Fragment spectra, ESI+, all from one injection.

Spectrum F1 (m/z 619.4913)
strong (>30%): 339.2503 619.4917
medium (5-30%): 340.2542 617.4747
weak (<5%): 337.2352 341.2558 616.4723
Ion formula probably C36H68NaO6+. A better scan would help confirm this. Confidence 0.74. Retention time: 11.7 min.
Peak assignments: 337.2352 C20H33O4+ | 339.2503 C18H36NaO4+ | 619.4917 precursor

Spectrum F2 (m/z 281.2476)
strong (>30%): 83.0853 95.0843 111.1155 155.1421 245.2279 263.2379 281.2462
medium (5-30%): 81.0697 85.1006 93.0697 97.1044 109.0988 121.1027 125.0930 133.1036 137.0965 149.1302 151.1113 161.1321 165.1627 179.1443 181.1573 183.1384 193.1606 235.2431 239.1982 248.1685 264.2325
Composition C18H33O2+; not identified further. Retention time: 11.7 min.

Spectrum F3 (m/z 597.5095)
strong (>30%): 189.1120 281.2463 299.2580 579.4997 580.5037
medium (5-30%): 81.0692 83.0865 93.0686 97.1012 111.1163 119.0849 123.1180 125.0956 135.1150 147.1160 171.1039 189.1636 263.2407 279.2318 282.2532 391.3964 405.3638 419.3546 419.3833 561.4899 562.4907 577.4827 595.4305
Ion formula probably C36H69O6+. Retention time: 11.7 min.

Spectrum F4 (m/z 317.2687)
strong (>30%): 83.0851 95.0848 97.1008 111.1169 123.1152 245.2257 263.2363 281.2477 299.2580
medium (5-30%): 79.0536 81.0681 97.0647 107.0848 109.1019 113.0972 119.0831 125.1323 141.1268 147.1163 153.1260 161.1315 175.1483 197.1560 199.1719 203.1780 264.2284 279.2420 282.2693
Composition C18H37O4+; not identified further. Retention time: 11.7 min.

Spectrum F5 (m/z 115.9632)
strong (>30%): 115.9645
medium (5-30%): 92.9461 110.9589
Reads as inorganic or metal-containing ion. A better scan would help confirm this. Confidence 0.75. Retention time: 11.7 min.

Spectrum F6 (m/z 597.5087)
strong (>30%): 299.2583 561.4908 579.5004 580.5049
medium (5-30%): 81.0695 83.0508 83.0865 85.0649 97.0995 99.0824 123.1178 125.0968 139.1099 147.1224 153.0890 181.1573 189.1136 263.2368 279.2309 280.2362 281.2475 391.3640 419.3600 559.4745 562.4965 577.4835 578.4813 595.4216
Composition C36H69O6+; not identified further. A better scan would help confirm this. Retention time: 11.7 min.

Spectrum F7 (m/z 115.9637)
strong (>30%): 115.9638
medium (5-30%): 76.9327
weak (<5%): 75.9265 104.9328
Reads as inorganic or metal-containing ion. A better scan would help confirm this. Confidence 0.78. Retention time: 11.7 min.

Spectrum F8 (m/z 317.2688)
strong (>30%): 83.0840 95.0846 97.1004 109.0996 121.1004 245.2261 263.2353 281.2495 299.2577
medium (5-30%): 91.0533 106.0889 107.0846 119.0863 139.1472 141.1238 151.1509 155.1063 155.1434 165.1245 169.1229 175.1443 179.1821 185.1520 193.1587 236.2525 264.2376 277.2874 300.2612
Ion C18H37O4+, likely [M+H]+ of C18H36O4; structure open. Likely class: Fatty Acyls. Confidence 0.90. Retention time: 11.7 min.
Structure candidates for C18H36O4 [M+H]+, most likely first: 9,10-Dihydroxystearic acid, CCCCCCCCC(O)C(O)CCCCCCCC(=O)O (0.26) | 9,12-dihydroxy stearic acid, CCCCCCC(O)CCC(O)CCCCCCCC(=O)O (0.03) | not listed (0.71)
Peak assignments: 91.0533 C7H7+ | 95.0846 C7H11+ | 97.1004 C7H13+ | 107.0846 C8H11+ | 121.1004 C9H13+ (C9H24O4 lost) | 139.1472 C10H19+ (C8H18O4 lost) | 155.1063 C9H15O2+ (C9H22O2 lost) | 155.1434 C10H19O+ (C8H18O3 lost) | 185.1520 C11H21O2+ (C7H16O2 lost) | 245.2261 C18H29+ (H8O4 lost) | 263.2353 C18H31O+ (3 H2O lost) | 299.2577 C18H35O3+ (H2O lost)

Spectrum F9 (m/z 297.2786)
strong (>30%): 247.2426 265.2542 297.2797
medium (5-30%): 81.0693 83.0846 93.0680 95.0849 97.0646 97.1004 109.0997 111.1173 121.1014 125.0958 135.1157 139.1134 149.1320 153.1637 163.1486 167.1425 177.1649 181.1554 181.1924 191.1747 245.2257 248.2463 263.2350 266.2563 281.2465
Fragments with one fitting formula: 167.1425 C11H19O+, 153.1637 C11H21+, 125.0958 C8H13O+, 97.1004 C7H13+, 97.0646 C6H9O+, 95.0849 C7H11+, 81.0693 C6H9+. Retention time: 11.7 min.

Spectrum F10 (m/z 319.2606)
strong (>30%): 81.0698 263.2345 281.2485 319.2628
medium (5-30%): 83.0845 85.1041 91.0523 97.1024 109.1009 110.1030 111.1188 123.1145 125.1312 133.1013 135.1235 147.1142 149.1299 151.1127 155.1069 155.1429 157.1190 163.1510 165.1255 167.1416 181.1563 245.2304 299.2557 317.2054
Fragments with one fitting formula: 155.1429 C10H19O+, 109.1009 C8H13+, 81.0698 C6H9+. Retention time: 11.8 min.

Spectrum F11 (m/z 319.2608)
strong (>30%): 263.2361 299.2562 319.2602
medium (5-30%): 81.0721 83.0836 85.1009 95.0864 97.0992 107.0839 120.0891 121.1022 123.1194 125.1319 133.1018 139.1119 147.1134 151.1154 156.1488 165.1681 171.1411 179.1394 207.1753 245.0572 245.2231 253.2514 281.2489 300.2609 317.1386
Composition C19H36NaO2+; not identified further. This ion alone may not settle the call. Retention time: 11.8 min.

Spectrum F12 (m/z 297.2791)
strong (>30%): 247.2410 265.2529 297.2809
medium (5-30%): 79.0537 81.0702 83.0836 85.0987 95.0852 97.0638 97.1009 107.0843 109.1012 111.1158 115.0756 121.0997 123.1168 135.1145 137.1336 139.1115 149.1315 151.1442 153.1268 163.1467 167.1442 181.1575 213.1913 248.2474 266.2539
Mass differences fit CH4O to 265.2529. Fragments with one fitting formula: 153.1268 C10H17O+, 139.1115 C9H15O+, 123.1168 C9H15+, 109.1012 C8H13+, 97.1009 C7H13+, 95.0852 C7H11+, 79.0537 C6H7+. Retention time: 11.8 min.

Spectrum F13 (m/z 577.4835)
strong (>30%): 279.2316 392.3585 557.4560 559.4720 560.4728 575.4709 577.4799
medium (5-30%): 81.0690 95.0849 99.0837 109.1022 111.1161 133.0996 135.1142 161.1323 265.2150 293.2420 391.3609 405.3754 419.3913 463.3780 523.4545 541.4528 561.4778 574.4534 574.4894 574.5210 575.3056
Composition C36H65O5+; not identified further. A better scan would help confirm this. Retention time: 11.8 min.

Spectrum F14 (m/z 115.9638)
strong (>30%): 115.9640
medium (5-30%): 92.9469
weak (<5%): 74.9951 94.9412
Reads as inorganic or metal-containing ion. A better scan would help confirm this. Confidence 0.78. Retention time: 11.8 min.

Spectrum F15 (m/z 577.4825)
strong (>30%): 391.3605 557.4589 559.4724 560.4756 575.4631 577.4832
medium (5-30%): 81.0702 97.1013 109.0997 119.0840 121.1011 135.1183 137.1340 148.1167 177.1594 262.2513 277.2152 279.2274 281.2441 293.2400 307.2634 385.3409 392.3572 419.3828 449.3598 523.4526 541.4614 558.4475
Ion formula probably C36H65O5+. Retention time: 11.8 min.

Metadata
Organism: Homo sapiens
MS platform: maXis 4G
Preparation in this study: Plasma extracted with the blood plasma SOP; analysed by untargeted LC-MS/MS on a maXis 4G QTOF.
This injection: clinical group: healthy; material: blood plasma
Data set: Nobel twin study blood plasma
Accession: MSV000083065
